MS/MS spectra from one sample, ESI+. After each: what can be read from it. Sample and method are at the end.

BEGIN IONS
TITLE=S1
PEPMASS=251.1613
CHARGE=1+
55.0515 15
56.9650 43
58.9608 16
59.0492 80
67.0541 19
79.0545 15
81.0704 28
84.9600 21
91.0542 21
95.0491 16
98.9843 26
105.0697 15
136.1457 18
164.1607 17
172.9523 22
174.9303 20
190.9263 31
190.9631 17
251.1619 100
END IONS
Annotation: Small ions: 67.0541 C5H7+, 59.0492 C3H7O+. tR 498 s. Collision energy 60.

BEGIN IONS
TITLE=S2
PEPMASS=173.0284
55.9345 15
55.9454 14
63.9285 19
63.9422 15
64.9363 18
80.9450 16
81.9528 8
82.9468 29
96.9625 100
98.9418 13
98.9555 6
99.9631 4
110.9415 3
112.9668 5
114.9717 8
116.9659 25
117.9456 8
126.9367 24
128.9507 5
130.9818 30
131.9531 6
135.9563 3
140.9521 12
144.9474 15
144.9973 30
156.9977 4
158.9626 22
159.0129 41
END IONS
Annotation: Likely inorganic or metal-containing ion. Confidence 0.80. The spectrum may be mixed. tR 502 s. Collision energy 60.

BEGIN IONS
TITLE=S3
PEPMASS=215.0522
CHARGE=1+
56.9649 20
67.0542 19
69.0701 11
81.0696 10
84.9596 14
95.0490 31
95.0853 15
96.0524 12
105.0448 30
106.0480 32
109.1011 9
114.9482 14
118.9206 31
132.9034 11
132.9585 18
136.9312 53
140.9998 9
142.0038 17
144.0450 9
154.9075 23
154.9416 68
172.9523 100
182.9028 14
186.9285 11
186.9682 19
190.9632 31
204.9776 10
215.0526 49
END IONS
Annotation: Small ions: 105.0448 C6H5N2+. tR 504 s. Collision energy 60.

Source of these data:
Mass spectrometer: Thermo Q Exactive Orbitrap
Method: positive mode
Run type: pooled QC
This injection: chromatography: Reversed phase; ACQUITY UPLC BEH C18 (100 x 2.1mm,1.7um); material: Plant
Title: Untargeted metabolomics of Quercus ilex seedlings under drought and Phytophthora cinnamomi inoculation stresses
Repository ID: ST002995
